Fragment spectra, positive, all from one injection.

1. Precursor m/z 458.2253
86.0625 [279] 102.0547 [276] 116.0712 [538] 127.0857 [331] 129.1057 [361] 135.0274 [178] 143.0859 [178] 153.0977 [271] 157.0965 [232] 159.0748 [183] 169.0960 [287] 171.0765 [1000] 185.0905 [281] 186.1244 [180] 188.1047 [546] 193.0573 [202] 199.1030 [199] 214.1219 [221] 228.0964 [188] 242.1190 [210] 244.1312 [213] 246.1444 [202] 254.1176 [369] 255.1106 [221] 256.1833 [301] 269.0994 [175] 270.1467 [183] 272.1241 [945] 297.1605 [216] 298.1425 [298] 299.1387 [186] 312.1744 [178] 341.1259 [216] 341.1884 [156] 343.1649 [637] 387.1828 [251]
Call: Fragments with one fitting formula: 143.0859 C11H11+, 116.0712 C5H10NO2+, 102.0547 C4H8NO2+. Formula: undetermined. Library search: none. It comes off at 1.1 min.

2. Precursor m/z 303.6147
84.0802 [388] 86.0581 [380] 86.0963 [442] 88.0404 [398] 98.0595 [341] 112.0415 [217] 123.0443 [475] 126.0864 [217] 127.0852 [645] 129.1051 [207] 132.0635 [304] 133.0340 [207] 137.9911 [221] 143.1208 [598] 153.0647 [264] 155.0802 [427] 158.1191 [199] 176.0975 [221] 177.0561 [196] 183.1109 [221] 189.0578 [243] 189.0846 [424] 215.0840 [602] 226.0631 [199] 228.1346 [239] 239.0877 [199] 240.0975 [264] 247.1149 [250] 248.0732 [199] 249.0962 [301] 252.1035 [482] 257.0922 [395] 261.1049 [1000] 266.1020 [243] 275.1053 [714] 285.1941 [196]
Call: Fragments with one fitting formula: 88.0404 C3H6NO2+, 86.0963 C5H12N+, 84.0802 C5H10N+. Formula: undetermined. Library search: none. It comes off at 1.3 min.

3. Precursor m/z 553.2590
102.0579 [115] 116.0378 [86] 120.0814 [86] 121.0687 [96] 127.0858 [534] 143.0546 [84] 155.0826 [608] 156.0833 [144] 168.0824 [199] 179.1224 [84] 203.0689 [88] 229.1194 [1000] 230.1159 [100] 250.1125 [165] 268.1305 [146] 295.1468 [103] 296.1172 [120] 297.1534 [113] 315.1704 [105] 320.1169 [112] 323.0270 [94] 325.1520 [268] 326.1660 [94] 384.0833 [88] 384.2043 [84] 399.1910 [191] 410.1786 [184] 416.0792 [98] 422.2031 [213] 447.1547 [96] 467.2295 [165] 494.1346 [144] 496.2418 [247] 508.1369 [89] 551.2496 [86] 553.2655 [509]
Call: Fragments with one fitting formula: 120.0814 C8H10N+. Formula: undetermined. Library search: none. It comes off at 1.4 min.

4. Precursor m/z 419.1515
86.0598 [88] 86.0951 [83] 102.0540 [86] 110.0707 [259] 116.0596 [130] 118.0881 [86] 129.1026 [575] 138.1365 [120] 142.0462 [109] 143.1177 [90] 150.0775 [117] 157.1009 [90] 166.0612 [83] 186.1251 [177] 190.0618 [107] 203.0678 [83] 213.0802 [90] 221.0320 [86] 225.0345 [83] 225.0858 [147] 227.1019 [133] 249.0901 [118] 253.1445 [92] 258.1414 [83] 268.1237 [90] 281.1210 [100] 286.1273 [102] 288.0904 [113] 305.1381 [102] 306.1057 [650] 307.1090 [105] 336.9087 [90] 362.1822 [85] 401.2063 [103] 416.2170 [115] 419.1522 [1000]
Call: Fragments with one fitting formula: 157.1009 C12H13+, 129.1026 C6H13N2O+, 102.0540 C4H8NO2+, 86.0951 C5H12N+, 86.0598 C4H8NO+. Formula: undetermined. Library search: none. It comes off at 1.4 min.

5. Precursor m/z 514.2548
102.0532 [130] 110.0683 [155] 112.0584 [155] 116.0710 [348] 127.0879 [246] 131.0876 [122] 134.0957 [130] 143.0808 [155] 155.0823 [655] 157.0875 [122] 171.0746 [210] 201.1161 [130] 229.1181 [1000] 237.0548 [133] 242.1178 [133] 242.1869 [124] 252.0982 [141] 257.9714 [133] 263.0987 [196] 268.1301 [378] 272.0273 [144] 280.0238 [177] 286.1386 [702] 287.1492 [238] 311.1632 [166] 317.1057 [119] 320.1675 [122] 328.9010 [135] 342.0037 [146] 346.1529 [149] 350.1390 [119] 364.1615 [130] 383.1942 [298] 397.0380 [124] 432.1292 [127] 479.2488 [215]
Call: Fragments with one fitting formula: 143.0808 C6H11N2O2+, 134.0957 C9H12N+, 116.0710 C5H10NO2+. Formula: undetermined. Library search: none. It comes off at 1.9 min.

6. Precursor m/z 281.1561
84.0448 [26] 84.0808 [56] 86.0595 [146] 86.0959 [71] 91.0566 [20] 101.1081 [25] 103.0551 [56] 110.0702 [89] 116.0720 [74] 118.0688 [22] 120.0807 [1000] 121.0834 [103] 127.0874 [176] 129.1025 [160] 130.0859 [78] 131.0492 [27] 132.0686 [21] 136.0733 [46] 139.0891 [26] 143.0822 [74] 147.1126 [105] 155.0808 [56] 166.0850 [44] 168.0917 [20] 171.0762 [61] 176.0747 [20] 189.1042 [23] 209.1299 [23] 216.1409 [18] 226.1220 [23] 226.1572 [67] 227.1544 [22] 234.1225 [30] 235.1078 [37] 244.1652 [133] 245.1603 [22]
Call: Fragments with one fitting formula: 103.0551 C8H7+, 86.0959 C5H12N+, 86.0595 C4H8NO+. Formula: undetermined. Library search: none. It comes off at 2.3 min.

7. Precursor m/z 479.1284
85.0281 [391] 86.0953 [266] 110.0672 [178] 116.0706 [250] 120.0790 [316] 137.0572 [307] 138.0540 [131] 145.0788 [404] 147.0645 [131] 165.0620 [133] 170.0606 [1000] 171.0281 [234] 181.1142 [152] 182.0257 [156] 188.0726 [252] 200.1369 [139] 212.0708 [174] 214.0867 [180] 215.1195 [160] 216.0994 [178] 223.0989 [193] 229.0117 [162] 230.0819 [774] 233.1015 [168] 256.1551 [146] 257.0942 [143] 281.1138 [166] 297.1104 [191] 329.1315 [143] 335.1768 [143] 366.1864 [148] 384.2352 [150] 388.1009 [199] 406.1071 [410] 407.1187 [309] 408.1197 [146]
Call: Fragments with one fitting formula: 116.0706 C5H10NO2+, 86.0953 C5H12N+, 85.0281 C4H5O2+. Formula: undetermined. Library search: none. It comes off at 2.6 min.

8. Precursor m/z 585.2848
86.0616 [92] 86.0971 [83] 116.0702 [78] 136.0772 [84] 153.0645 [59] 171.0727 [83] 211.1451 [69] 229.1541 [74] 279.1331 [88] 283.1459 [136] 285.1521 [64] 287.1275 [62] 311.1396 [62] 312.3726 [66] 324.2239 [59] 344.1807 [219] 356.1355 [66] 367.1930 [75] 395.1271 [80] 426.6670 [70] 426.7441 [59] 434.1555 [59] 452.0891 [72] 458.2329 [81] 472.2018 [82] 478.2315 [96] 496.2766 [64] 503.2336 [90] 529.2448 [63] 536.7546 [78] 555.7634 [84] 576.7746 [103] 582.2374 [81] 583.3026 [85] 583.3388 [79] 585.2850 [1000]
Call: Fragments with one fitting formula: 116.0702 C5H10NO2+, 86.0971 C5H12N+. Formula: undetermined. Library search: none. It comes off at 2.6 min.

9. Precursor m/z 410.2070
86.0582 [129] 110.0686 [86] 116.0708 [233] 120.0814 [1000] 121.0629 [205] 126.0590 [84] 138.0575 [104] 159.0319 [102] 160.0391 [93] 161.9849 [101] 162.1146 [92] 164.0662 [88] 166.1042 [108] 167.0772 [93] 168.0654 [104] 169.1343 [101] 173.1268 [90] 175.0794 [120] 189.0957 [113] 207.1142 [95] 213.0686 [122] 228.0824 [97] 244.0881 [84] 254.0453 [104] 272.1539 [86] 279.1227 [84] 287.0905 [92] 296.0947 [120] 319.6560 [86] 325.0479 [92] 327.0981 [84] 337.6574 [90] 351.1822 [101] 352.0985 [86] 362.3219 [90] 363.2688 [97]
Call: Fragments with one fitting formula: 169.1343 C9H17N2O+, 120.0814 C8H10N+, 116.0708 C5H10NO2+. Formula: undetermined. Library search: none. It comes off at 2.7 min.

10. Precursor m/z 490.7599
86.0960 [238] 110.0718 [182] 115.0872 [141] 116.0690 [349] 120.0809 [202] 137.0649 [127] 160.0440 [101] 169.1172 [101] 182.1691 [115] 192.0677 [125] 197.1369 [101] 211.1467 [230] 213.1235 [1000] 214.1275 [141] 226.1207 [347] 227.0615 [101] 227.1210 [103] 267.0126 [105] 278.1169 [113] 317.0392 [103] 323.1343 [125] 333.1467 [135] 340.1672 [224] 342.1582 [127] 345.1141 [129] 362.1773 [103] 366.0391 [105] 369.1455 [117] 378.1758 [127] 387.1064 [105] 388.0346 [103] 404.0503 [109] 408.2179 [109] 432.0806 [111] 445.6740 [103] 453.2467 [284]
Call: Fragments with one fitting formula: 120.0809 C8H10N+, 115.0872 C5H11N2O+, 86.0960 C5H12N+. Formula: undetermined. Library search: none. It comes off at 2.7 min.

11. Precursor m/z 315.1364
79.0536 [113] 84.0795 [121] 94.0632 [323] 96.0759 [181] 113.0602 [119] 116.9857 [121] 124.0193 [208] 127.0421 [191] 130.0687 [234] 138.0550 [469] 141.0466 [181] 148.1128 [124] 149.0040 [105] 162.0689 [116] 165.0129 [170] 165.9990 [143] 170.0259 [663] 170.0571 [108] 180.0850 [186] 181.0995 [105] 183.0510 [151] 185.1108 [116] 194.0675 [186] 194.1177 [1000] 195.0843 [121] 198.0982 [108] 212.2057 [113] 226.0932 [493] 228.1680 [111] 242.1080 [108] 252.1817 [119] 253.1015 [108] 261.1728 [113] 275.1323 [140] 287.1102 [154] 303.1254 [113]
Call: Fragments with one fitting formula: 148.1128 C10H14N+, 113.0602 C6H9O2+, 84.0795 C5H10N+, 79.0536 C6H7+. Formula: undetermined. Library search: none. It comes off at 2.9 min.

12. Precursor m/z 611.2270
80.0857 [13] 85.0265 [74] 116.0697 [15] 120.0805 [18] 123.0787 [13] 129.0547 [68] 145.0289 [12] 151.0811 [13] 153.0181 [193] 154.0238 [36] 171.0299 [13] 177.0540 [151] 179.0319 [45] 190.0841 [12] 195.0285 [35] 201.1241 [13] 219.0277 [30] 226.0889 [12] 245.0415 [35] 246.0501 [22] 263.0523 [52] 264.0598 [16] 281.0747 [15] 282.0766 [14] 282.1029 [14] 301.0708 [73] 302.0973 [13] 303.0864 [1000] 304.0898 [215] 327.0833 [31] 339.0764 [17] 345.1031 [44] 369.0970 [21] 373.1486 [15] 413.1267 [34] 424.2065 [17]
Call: Tentative formulas, best first: C22H40N2NaO16+ (score 0.08, explains 100%). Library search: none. It comes off at 2.9 min.

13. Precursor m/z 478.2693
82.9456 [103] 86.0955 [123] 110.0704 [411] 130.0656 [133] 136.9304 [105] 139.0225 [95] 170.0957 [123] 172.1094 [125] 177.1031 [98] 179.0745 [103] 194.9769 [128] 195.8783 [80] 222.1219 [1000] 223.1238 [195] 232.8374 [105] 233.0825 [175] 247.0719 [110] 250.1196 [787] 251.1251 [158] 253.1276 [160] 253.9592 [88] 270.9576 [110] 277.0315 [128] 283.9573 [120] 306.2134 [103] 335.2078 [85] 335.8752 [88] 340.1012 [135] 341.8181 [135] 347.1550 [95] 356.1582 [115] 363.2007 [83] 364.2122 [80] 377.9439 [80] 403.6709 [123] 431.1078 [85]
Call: Fragments with one fitting formula: 170.0957 C12H12N+, 130.0656 C9H8N+, 86.0955 C5H12N+. Formula: undetermined. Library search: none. It comes off at 3.2 min.

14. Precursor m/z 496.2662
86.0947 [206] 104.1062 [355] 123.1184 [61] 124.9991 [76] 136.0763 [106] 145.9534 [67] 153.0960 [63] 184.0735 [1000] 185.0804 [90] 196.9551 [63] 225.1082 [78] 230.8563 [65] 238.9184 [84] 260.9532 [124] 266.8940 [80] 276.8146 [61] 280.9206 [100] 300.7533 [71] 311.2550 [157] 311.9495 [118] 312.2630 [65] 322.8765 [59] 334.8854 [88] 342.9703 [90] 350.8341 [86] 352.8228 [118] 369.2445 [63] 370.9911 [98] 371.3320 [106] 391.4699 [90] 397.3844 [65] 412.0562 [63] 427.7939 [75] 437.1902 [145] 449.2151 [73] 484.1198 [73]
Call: Precursor loses C3H9N to 437.1902. Fragments with one fitting formula: 136.0763 C8H10NO+, 104.1062 C5H14NO+. Formula: undetermined. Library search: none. It comes off at 5.8 min.

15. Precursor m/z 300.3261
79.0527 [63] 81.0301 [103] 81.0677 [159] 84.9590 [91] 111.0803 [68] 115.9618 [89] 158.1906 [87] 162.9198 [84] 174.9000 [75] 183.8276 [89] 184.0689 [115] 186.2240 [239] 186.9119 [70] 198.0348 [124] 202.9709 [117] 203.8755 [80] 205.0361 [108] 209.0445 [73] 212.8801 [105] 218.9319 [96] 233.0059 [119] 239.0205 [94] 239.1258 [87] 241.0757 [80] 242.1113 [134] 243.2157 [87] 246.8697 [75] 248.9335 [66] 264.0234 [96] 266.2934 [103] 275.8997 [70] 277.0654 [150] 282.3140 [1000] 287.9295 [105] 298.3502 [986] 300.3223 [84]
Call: Precursor loses H2O to 282.3140. Best ion formula, uncertain: C19H42NO+. Some main peaks are unassigned, so the spectrum may be mixed. It comes off at 6.1 min.

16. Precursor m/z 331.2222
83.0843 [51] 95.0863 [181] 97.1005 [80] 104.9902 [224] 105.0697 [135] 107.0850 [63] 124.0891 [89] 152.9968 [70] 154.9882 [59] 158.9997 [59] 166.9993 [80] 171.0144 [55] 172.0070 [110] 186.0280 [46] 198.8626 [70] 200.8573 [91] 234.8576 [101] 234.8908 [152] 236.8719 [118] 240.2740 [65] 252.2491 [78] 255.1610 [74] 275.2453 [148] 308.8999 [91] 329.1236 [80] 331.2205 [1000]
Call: Fragments with one fitting formula: 107.0850 C8H11+, 105.0697 C8H9+, 97.1005 C7H13+, 95.0863 C7H11+, 83.0843 C6H11+. Formula: undetermined. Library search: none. It comes off at 6.8 min.

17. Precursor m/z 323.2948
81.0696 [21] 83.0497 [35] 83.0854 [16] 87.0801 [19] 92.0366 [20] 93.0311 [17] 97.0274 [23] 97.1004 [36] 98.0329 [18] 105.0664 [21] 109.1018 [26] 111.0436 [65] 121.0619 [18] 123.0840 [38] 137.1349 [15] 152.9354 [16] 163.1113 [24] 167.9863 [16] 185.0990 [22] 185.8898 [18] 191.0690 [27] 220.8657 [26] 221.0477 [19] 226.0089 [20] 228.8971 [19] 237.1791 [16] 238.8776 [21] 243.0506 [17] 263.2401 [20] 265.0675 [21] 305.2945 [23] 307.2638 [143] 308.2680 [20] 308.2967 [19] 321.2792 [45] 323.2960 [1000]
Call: Best ion formula, uncertain: C21H39O2+. It comes off at 7.0 min.

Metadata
Organism or sample type: Bacteroides caccae
Instrument: maXis
Study design: Human-associated bacterial isolates (about 200 strains) were cultured anaerobically in two media containing bile salts, with uninoculated media controls and extraction blanks. The study asks which conjugated bile acids the bacteria produce.
Preparation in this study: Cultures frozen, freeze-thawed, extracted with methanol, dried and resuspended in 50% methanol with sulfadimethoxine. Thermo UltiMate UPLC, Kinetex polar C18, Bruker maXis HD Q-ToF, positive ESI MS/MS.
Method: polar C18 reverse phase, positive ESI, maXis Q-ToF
Medium: fecal culture medium with bile salts
Material: bacterial culture
Extract: methanol
Strain: Bacteroides caccae CL03T12C61
Time: 72 h anaerobic incubation
Title: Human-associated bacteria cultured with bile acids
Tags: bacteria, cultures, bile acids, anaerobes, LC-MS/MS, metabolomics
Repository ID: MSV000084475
